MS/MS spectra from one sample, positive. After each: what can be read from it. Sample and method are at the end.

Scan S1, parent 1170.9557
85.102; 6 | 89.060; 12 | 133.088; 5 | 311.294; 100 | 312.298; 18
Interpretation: Small ions: 89.060 C4H9O2+, 85.102 C6H13+. No confident formula. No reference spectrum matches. Observed at 464 s.

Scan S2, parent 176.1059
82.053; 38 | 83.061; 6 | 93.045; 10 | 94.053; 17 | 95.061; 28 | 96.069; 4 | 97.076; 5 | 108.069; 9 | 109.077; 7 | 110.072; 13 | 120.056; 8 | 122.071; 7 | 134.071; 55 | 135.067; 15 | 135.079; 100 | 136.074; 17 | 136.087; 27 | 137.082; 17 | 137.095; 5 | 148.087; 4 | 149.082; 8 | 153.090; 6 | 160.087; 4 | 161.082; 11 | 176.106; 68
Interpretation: Small ions: 109.077 C6H9N2+. No confident formula. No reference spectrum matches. Observed at 457 s.

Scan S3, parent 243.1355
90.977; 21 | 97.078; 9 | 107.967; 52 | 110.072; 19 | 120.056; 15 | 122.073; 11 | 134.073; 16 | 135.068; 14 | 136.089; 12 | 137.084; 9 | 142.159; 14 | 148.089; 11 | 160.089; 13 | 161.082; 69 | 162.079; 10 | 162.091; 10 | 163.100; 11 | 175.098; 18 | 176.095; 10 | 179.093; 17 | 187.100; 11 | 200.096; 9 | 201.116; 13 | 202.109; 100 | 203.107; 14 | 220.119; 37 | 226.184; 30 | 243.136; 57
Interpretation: Composition C12H15N6+; not identified further. This ion alone may not settle the call. Observed at 455 s.

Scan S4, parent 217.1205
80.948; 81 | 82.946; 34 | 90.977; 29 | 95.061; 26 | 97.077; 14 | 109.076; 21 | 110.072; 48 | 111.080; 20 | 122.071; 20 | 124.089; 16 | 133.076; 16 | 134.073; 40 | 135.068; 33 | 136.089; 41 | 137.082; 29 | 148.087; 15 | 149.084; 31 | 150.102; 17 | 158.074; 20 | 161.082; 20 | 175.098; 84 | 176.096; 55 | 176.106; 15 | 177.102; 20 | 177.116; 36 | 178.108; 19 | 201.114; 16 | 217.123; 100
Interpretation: Small ions: 150.102 C8H12N3+, 148.087 C8H10N3+, 109.076 C6H9N2+, 97.077 C5H9N2+, 95.061 C5H7N2+. No confident formula. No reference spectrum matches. Observed at 452 s.

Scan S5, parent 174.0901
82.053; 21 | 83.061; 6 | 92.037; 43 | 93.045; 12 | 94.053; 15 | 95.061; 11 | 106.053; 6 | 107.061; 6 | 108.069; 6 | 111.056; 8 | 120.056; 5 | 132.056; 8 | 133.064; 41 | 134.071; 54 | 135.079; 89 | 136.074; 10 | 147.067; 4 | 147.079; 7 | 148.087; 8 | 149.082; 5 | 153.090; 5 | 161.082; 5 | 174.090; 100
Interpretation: No confident formula. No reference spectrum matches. Observed at 451 s.

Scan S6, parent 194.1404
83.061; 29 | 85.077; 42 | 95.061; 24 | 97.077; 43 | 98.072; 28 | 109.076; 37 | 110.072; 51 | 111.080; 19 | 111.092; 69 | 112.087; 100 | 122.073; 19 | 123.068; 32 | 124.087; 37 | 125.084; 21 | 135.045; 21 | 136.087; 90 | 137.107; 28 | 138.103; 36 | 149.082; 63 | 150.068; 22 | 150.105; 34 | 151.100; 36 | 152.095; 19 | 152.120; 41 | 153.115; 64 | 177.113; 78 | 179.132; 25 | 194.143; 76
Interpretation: Precursor loses NH3 to 177.113, C3H6 to 152.095, C2H7N to 149.082. Tentative formulas, best first: C9H16N5+ (73% of fragment height). If right, neutral C9H15N5, [M+H]+. If C9H16N5+: fragments: 149.082 C7H9N4+, 138.103 C7H12N3+, 137.107 C8H13N2+, 136.087 C7H10N3+, 124.087 C6H10N3+, 122.073 C6H8N3+, 112.087 C5H10N3+, 111.092 C6H11N2+, 110.072 C5H8N3+, 109.076 C6H9N2+, 98.072 C4H8N3+, 97.077 C5H9N2+, 95.061 C5H7N2+, 85.077 C4H9N2+, 83.061 C4H7N2+. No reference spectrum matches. Observed at 454 s.

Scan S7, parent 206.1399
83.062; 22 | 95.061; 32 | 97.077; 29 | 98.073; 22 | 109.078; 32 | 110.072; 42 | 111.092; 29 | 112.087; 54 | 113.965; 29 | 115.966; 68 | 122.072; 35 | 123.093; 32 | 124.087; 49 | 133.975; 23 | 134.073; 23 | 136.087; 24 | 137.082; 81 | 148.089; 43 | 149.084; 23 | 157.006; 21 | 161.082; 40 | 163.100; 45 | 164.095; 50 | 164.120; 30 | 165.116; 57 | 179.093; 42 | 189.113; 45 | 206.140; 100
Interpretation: Ion formula probably C10H16N5+. Observed at 453 s.

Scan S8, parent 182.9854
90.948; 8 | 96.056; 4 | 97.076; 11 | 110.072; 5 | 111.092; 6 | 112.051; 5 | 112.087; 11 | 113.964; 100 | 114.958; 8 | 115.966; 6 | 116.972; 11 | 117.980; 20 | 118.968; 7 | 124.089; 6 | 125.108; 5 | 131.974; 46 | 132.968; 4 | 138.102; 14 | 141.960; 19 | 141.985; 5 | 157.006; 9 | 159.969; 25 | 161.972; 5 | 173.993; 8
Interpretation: Reads as inorganic or metal-containing ion. Observed at 459 s.

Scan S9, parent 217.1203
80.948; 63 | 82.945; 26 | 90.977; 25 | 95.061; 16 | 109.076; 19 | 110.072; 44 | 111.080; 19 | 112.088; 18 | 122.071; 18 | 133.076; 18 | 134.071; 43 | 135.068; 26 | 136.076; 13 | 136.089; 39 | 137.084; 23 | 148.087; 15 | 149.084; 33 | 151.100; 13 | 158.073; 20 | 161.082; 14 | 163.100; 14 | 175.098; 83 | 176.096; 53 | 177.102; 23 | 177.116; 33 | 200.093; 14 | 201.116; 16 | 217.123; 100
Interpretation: Small ions: 109.076 C6H9N2+, 95.061 C5H7N2+. No confident formula. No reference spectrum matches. Observed at 458 s.

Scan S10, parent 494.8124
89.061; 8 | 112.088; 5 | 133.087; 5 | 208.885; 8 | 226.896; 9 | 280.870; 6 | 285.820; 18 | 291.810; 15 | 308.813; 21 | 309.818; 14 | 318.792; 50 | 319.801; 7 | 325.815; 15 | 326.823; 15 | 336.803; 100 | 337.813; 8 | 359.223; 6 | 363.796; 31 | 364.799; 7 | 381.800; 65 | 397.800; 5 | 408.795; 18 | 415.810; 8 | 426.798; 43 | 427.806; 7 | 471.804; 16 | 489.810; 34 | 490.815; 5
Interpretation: Reads as inorganic or metal-containing ion. Observed at 448 s.

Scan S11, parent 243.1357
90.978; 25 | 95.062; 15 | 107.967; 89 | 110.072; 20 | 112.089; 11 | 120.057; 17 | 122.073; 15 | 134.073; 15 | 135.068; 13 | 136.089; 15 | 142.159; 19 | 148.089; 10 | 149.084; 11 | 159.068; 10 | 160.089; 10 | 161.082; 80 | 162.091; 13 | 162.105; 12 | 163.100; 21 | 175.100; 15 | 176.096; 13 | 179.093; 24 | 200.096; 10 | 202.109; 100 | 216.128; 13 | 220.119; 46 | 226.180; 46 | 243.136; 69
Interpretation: Composition C12H15N6+; not identified further. This ion alone may not settle the call. Observed at 461 s.

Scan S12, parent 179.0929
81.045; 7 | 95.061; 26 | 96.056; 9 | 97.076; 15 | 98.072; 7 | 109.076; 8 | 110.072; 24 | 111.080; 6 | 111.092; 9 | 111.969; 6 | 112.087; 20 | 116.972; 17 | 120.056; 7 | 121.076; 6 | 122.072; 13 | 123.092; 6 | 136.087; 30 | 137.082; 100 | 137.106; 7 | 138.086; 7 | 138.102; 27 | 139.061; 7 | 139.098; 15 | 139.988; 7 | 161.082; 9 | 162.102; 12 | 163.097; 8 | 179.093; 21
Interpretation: Likely formula C8H10N4O ([M+H]+, ion C8H11N4O+). Observed at 460 s.
Peaks: 179.093 = precursor; 161.082 = C8H9N4+; 139.061 = C5H7N4O+; 137.082 = C6H9N4+; 136.087 = C7H10N3+; 123.092 = C7H11N2+; 122.072 = C6H8N3+; 121.076 = C7H9N2+; 120.056 = C6H6N3+; 112.087 = C5H10N3+; 111.092 = C6H11N2+; 110.072 = C5H8N3+; 109.076 = C6H9N2+; 98.072 = C4H8N3+; 97.076 = C5H9N2+; 96.056 = C4H6N3+; 95.061 = C5H7N2+; 81.045 = C4H5N2+

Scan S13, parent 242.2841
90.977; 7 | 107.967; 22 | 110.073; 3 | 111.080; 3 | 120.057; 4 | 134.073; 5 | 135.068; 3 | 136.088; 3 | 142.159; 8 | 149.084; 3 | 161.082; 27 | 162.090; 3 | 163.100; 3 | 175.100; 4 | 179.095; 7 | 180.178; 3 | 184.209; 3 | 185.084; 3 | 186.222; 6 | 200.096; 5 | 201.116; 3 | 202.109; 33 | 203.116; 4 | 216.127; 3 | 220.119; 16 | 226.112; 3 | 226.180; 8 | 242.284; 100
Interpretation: Ion formula probably C16H36N+. Observed at 459 s.

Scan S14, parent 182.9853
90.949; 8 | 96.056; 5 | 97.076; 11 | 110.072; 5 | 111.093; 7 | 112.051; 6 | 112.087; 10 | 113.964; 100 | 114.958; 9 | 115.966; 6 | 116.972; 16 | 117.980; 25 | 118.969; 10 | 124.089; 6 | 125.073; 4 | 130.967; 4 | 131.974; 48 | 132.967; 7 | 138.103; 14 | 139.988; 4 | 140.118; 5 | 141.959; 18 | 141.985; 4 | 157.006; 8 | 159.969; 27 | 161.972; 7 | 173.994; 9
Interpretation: Reads as inorganic or metal-containing ion. Observed at 453 s.

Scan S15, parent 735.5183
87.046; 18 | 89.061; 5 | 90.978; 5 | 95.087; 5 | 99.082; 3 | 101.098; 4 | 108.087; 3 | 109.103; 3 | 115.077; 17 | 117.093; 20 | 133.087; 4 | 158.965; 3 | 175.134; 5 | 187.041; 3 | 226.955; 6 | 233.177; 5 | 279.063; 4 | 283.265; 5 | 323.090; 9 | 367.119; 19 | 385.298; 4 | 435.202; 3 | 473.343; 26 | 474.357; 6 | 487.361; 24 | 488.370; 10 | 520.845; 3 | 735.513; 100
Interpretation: Small ions: 133.087 C6H13O3+, 101.098 C6H13O+, 99.082 C6H11O+, 95.087 C7H11+, 89.061 C4H9O2+. No confident formula. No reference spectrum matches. Observed at 453 s.

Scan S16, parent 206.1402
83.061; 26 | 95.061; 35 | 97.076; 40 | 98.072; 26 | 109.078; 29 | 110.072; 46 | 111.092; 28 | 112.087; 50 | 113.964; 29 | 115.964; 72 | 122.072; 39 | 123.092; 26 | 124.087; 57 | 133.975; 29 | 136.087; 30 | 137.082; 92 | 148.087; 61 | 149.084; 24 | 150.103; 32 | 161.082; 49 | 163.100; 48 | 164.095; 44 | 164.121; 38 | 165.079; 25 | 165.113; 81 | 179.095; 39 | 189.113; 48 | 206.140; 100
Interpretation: Ion formula probably C10H16N5+. Observed at 460 s.
Peaks: 206.140 = precursor; 189.113 = C10H13N4+; 165.113 = C8H13N4+; 161.082 = C8H9N4+; 150.103 = C8H12N3+; 148.087 = C8H10N3+; 137.082 = C6H9N4+; 136.087 = C7H10N3+; 124.087 = C6H10N3+; 123.092 = C7H11N2+; 122.072 = C6H8N3+; 112.087 = C5H10N3+; 111.092 = C6H11N2+; 110.072 = C5H8N3+; 109.078 = C6H9N2+; 98.072 = C4H8N3+; 97.076 = C5H9N2+; 95.061 = C5H7N2+; 83.061 = C4H7N2+

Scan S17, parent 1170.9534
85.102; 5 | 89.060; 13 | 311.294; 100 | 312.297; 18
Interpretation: Small ions: 89.060 C4H9O2+, 85.102 C6H13+. No confident formula. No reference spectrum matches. Observed at 452 s.

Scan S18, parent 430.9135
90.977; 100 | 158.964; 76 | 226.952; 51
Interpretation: Reads as inorganic or metal-containing ion. Observed at 448 s.

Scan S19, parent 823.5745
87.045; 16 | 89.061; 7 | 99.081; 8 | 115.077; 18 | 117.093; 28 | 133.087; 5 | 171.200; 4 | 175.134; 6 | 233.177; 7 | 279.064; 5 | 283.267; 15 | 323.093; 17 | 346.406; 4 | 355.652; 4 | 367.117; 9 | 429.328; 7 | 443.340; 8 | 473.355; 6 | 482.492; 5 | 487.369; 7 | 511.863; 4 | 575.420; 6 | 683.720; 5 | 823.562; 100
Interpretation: Small ions: 133.087 C6H13O3+, 99.081 C6H11O+, 89.061 C4H9O2+, 87.045 C4H7O2+. No confident formula. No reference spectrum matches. Observed at 452 s.

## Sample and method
Listed for the study as a whole: Homo sapiens, environmental samples
Mass spectrometer: Orbitrap (Q-Exactive)
Preparation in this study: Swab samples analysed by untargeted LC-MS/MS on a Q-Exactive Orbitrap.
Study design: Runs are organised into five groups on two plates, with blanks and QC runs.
Material: swab
Accession: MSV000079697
